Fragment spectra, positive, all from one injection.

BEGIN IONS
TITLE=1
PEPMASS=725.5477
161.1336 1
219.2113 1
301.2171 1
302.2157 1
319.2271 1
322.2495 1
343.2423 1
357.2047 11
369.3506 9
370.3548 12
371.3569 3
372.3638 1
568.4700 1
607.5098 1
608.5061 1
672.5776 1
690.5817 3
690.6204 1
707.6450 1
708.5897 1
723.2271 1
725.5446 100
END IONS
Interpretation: Ion formula probably C47H74NaO4+. Estimated probability 0.59. Observed at 534 s.
Peak assignments: m/z 161.1336 C12H17+; m/z 219.2113 C16H27+; m/z 301.2171 C20H29O2+; m/z 725.5446 precursor
Ranked candidates for C47H74O4 [M+Na]+: 0.39 CCCCCC(O)C=CC1C(=O)C=CC1CC=CCCCC(=O)OC1CCC2(C)C(=CCC3C2CCC2(C)C(C(C)CCCC(C)C)CCC32)C1; 0.61 none of these

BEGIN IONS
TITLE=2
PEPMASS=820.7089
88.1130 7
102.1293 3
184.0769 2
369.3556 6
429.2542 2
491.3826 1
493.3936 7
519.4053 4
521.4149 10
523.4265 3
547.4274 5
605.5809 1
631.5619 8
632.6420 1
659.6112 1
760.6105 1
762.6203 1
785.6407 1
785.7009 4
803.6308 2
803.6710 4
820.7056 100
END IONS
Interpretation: Low-mass fragments fit 102.1293 C6H16N+, 88.1130 C5H14N+. No formula scored well. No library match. Observed at 537 s.

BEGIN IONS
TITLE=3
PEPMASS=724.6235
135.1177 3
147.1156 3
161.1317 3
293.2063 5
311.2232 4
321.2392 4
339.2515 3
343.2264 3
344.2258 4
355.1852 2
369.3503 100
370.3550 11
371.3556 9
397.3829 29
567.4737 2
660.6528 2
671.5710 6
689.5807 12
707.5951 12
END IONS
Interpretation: A weak lead: CE 20:3;O2, C47H78O4, [M+NH4]+. Estimated probability 0.57. Observed at 542 s.
Peak assignments: m/z 369.3503 C27H45+; m/z 397.3829 C29H49+; m/z 707.5951 C47H79O4+ (NH3 lost)

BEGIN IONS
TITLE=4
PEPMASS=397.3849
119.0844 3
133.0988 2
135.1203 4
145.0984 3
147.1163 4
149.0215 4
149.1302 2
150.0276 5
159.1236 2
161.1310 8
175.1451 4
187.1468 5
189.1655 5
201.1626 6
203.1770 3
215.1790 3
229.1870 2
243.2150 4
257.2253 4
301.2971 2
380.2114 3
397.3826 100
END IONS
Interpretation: Ion formula probably C29H49+. A better scan would help confirm this. Observed at 543 s.

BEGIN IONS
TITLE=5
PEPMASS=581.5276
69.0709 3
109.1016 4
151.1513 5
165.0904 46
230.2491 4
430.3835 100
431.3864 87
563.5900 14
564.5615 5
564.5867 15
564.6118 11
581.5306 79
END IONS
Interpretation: Formula candidates: C40H69O2+ (score 0.78, explains 62%). Top candidate: [M+H]+ of C40H68O2. Under C40H69O2+: assigned ions: 431.3864 C29H51O2+, 165.0904 C10H13O2+. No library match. Observed at 543 s.

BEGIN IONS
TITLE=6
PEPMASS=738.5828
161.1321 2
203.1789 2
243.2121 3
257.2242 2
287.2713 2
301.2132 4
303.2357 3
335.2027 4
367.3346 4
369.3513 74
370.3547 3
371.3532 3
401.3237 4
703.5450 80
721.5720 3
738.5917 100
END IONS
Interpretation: Formula candidates: C41H81NNaO8+ (score 0.13, explains 89%). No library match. Observed at 550 s.

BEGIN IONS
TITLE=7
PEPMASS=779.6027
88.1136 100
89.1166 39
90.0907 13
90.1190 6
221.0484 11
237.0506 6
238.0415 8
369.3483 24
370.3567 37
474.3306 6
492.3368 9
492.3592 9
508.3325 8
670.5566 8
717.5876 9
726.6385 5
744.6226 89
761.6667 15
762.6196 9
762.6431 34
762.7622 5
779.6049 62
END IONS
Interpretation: Low-mass fragments fit 90.0907 C4H12NO+, 88.1136 C5H14N+. No formula scored well. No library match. Observed at 550 s.

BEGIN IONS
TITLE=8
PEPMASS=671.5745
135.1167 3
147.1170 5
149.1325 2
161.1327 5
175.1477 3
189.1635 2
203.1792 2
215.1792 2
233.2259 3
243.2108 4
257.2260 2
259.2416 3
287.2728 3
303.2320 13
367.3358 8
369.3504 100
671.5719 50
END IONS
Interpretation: A weak lead: CE 20:5, C47H74O2, [M+H]+. Estimated probability 0.67. Observed at 551 s.
Peak assignments: m/z 147.1170 C11H15+; m/z 161.1327 C12H17+; m/z 243.2108 C18H27+; m/z 303.2320 C20H31O2+; m/z 367.3358 C27H43+; m/z 369.3504 C27H45+; m/z 671.5719 precursor

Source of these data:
Organism: Rattus norvegicus
Study design: Plasma metabolomics of high and low capacity running rats fed ad libitum or calorie restricted (40%) for one year. Animals were sampled fed or fasted. The aim is to link caloric restriction effects to intrinsic oxidative capacity.
Sample: time: 52 weeks of diet; genotype: low capacity runner; feeding state: Fast; material: plasma; treatment: caloric restriction 40%; method: reversed phase LC-QTOF
Title: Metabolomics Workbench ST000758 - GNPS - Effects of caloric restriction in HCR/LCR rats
